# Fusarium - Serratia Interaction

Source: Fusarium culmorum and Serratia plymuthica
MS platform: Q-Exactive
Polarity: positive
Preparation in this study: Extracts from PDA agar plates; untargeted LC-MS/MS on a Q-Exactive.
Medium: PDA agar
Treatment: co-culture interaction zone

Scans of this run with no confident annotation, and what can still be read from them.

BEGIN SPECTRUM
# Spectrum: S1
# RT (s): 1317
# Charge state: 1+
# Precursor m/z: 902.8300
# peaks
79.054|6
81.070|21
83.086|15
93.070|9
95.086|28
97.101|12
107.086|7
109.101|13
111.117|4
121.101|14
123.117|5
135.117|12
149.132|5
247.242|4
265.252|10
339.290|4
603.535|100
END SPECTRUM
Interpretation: Low-mass fragments fit 149.132 C11H17+, 135.117 C10H15+, 121.101 C9H13+, 109.101 C8H13+, 107.086 C8H11+, 97.101 C7H13+, 95.086 C7H11+, 93.070 C7H9+, 83.086 C6H11+, 81.070 C6H9+, 79.054 C6H7+.

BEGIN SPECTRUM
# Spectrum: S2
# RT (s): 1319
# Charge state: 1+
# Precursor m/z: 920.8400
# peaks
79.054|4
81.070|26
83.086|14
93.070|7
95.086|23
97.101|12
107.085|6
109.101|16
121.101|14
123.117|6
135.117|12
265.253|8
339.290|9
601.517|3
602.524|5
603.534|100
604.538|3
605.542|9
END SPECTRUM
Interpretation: Low-mass fragments fit 135.117 C10H15+, 123.117 C9H15+, 121.101 C9H13+, 109.101 C8H13+, 107.085 C8H11+, 97.101 C7H13+, 95.086 C7H11+, 93.070 C7H9+, 83.086 C6H11+, 81.070 C6H9+.

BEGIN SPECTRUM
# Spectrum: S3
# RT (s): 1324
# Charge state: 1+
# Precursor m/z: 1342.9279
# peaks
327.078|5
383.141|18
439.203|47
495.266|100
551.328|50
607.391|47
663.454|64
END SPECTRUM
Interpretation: Ion C84H130NO8P2+, likely [2M+NH4]+ of C42H63O4P; structure open. Another ion of the same compound would help confirm this.

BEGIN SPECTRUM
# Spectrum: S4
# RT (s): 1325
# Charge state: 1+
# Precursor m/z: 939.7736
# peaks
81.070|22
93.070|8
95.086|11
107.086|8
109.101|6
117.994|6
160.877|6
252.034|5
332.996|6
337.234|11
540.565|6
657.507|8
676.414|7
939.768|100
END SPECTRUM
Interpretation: Low-mass fragments fit 109.101 C8H13+, 107.086 C8H11+, 95.086 C7H11+, 93.070 C7H9+, 81.070 C6H9+.

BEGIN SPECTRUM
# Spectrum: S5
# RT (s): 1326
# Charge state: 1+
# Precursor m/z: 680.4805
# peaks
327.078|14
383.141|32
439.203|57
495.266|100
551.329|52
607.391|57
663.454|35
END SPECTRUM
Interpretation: Likely Tris(2,4-di-tert-butylphenyl)phosphate, CC(C)(C)c1ccc(OP(=O)(Oc2ccc(C(C)(C)C)cc2C(C)(C)C)Oc2ccc(C(C)(C)C)cc2C(C)(C)C)c(C(C)(C)C)c1 (C42H63O4P, [M+NH4]+). Likely class: Organic phosphoric acids and derivatives.
Possible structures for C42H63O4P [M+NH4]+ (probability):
  0.84 Tris(2,4-di-tert-butylphenyl)phosphate, CC(C)(C)c1ccc(OP(=O)(Oc2ccc(C(C)(C)C)cc2C(C)(C)C)Oc2ccc(C(C)(C)C)cc2C(C)(C)C)c(C(C)(C)C)c1
  0.16 not listed
Assigned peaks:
  663.454: C42H64O4P+ (loss of NH3)
  607.391: C38H56O4P+ (loss of C4H11N)
  551.329: C34H48O4P+
  495.266: C30H40O4P+
  439.203: C26H32O4P+
  383.141: C22H24O4P+
  327.078: C18H16O4P+

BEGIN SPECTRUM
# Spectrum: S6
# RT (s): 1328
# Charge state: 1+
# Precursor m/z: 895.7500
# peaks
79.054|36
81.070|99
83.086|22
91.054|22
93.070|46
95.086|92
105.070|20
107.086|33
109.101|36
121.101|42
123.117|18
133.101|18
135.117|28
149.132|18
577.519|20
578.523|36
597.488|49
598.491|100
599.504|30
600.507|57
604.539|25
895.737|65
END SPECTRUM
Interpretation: Low-mass fragments fit 135.117 C10H15+, 133.101 C10H13+, 123.117 C9H15+, 121.101 C9H13+, 109.101 C8H13+, 107.086 C8H11+, 105.070 C8H9+, 95.086 C7H11+, 93.070 C7H9+, 91.054 C7H7+, 83.086 C6H11+, 81.070 C6H9+, 79.054 C6H7+. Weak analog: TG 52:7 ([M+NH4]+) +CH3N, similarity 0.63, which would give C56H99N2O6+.

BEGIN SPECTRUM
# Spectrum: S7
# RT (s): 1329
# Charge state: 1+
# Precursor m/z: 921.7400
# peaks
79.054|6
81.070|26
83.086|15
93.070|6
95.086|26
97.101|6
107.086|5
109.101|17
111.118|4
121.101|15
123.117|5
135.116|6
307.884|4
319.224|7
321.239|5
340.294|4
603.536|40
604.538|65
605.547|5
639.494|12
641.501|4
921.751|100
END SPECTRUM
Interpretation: Best ion formula, uncertain: C57H100NaO7+.

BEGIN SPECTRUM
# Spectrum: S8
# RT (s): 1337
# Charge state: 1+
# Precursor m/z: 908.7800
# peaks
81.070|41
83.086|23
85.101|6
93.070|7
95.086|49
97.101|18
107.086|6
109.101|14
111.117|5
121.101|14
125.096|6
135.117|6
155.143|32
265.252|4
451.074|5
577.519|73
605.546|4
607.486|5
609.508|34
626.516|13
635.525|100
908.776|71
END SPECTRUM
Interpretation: Best ion formula, uncertain: C57H104NaO6+.

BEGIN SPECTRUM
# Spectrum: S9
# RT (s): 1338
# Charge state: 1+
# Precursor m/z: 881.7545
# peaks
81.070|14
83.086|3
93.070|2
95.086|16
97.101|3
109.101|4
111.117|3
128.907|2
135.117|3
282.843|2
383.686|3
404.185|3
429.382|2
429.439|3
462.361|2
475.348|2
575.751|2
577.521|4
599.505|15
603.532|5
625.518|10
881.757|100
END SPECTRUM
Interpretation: Ion C55H102NaO6+, likely [M+Na]+ of C55H102O6; structure open. Likely class: Glycerolipids. A better scan would help confirm this.
Assigned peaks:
  881.757: C55H102NaO6+ precursor
  625.518: C39H70NaO4+
  135.117: C10H15+
  111.117: C8H15+
  109.101: C8H13+
  97.101: C7H13+
  95.086: C7H11+
  93.070: C7H9+
  83.086: C6H11+
  81.070: C6H9+

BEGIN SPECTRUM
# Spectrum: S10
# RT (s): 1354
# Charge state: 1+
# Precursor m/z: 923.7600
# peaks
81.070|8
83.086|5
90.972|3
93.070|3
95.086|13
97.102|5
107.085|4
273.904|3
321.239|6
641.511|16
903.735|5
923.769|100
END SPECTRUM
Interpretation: Best ion formula, uncertain: C57H102NaO7+.

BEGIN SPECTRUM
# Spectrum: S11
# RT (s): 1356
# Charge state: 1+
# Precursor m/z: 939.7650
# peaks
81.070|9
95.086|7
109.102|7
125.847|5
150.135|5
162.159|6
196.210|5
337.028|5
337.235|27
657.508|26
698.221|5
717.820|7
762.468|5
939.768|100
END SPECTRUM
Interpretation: Best ion formula, uncertain: C57H104NaO8+.
Assigned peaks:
  939.768: C57H104NaO8+ precursor
  337.235: C18H34NaO4+
  109.102: C8H13+
  95.086: C7H11+
  81.070: C6H9+

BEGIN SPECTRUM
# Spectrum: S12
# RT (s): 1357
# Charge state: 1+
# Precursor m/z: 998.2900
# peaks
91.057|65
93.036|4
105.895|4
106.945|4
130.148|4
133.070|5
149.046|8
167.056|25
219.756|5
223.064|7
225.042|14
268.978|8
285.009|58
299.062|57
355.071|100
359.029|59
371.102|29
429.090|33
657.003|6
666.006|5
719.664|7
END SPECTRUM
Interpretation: Reads as siloxane background ion.

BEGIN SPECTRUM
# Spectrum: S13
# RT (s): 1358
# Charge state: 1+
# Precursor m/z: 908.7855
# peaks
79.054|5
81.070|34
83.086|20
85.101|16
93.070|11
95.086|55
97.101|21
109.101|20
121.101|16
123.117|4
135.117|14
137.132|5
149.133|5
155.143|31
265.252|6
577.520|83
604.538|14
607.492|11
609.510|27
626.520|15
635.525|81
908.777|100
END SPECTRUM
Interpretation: Low-mass fragments fit 149.133 C11H17+, 137.132 C10H17+, 135.117 C10H15+, 123.117 C9H15+, 121.101 C9H13+, 109.101 C8H13+, 97.101 C7H13+, 95.086 C7H11+, 93.070 C7H9+, 85.101 C6H13+, 83.086 C6H11+, 81.070 C6H9+, 79.054 C6H7+.

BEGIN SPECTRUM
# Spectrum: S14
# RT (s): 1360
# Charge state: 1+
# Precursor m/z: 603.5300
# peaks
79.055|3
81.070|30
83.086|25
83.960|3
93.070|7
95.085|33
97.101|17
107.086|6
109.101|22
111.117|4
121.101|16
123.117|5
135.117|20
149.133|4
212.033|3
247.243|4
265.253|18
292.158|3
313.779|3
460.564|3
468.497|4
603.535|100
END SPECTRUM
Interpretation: Ion C39H71O4+, likely [M+H-H2O]+ of C39H72O5; structure open. Likely class: Glycerolipids.
Assigned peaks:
  603.535: C39H71O4+ precursor
  265.253: C18H33O+
  247.243: C18H31+
  149.133: C11H17+
  135.117: C10H15+
  123.117: C9H15+
  121.101: C9H13+
  111.117: C8H15+
  109.101: C8H13+
  107.086: C8H11+
  97.101: C7H13+
  95.085: C7H11+
  93.070: C7H9+
  83.086: C6H11+
  81.070: C6H9+
  79.055: C6H7+

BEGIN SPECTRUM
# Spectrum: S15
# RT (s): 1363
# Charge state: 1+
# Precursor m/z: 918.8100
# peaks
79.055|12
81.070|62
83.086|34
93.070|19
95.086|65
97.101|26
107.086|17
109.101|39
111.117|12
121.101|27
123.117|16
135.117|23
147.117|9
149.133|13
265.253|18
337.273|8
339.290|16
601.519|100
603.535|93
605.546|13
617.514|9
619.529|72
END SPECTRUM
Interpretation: Best ion formula, uncertain: C57H108NO7+.
Assigned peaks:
  619.529: C39H71O5+
  617.514: C39H69O5+
  603.535: C39H71O4+
  601.519: C39H69O4+
  339.290: C21H39O3+
  337.273: C21H37O3+
  265.253: C18H33O+
  149.133: C11H17+
  147.117: C11H15+
  135.117: C10H15+
  123.117: C9H15+
  121.101: C9H13+
  111.117: C8H15+
  109.101: C8H13+
  107.086: C8H11+
  97.101: C7H13+
  95.086: C7H11+
  93.070: C7H9+
  83.086: C6H11+
  81.070: C6H9+
  79.055: C6H7+

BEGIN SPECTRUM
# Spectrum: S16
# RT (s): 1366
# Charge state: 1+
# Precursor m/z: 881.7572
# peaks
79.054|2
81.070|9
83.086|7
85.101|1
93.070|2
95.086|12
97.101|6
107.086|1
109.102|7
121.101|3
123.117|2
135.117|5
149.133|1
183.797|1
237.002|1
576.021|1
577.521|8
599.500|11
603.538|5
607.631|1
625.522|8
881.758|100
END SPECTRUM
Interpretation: Ion C55H102NaO6+, likely [M+Na]+ of C55H102O6; structure open. Likely class: Glycerolipids. A better scan would help confirm this.
Assigned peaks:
  881.758: C55H102NaO6+ precursor
  603.538: C39H71O4+
  149.133: C11H17+
  135.117: C10H15+
  123.117: C9H15+
  121.101: C9H13+
  109.102: C8H13+
  107.086: C8H11+
  97.101: C7H13+
  95.086: C7H11+
  93.070: C7H9+
  85.101: C6H13+
  83.086: C6H11+
  81.070: C6H9+
  79.054: C6H7+

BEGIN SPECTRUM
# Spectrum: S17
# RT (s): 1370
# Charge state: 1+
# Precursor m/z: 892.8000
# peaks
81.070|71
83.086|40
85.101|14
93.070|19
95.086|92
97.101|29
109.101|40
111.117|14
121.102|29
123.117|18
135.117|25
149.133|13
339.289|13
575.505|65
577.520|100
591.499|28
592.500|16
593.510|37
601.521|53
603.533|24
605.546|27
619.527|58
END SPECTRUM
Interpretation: Best ion formula, uncertain: C55H106NO7+.
Assigned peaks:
  619.527: C39H71O5+
  603.533: C39H71O4+
  591.499: C37H67O5+
  577.520: C37H69O4+
  575.505: C37H67O4+
  339.289: C21H39O3+
  149.133: C11H17+
  135.117: C10H15+
  123.117: C9H15+
  121.102: C9H13+
  111.117: C8H15+
  109.101: C8H13+
  97.101: C7H13+
  95.086: C7H11+
  93.070: C7H9+
  85.101: C6H13+
  83.086: C6H11+
  81.070: C6H9+

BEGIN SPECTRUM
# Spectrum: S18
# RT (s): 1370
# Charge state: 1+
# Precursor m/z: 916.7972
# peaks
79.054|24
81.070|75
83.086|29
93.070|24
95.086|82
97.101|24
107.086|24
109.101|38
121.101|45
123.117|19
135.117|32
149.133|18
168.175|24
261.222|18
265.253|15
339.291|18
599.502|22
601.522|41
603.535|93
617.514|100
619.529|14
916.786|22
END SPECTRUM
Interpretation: Best ion formula, uncertain: C57H106NO7+.
Assigned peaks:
  619.529: C39H71O5+
  617.514: C39H69O5+
  603.535: C39H71O4+
  601.522: C39H69O4+
  599.502: C39H67O4+
  339.291: C21H39O3+
  265.253: C18H33O+
  261.222: C18H29O+
  168.175: C11H22N+
  149.133: C11H17+
  135.117: C10H15+
  123.117: C9H15+
  121.101: C9H13+
  109.101: C8H13+
  107.086: C8H11+
  97.101: C7H13+
  95.086: C7H11+
  93.070: C7H9+
  83.086: C6H11+
  81.070: C6H9+
  79.054: C6H7+

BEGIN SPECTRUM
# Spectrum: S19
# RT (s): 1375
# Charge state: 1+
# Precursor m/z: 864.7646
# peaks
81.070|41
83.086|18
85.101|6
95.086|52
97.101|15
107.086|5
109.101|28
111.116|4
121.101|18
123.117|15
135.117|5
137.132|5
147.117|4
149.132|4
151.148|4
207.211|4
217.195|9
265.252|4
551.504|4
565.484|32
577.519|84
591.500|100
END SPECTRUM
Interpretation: Best ion formula, uncertain: C53H102NO7+.
Assigned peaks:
  591.500: C37H67O5+
  577.519: C37H69O4+
  565.484: C35H65O5+
  217.195: C16H25+
  207.211: C15H27+
  137.132: C10H17+
  135.117: C10H15+
  123.117: C9H15+
  121.101: C9H13+
  111.116: C8H15+
  109.101: C8H13+
  107.086: C8H11+
  97.101: C7H13+
  95.086: C7H11+
  85.101: C6H13+
  83.086: C6H11+
  81.070: C6H9+
